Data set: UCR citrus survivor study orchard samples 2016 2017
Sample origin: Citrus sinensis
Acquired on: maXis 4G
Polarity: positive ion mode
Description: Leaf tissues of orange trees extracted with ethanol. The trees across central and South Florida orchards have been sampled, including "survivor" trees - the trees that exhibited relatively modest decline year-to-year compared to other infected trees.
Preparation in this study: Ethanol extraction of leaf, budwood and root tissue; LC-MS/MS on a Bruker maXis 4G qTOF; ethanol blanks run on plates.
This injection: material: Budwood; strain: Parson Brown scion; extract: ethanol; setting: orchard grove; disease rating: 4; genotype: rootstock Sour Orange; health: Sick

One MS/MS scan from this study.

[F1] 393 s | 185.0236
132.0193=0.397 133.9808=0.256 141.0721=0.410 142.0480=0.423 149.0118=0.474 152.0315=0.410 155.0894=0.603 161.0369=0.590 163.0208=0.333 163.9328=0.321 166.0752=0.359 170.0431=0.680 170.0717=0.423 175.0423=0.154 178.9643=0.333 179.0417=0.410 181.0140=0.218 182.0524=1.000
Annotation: Tentative composition C11H5O3+. Another ion of the same compound would help confirm this. Much of the strong signal is not assigned to this ion.
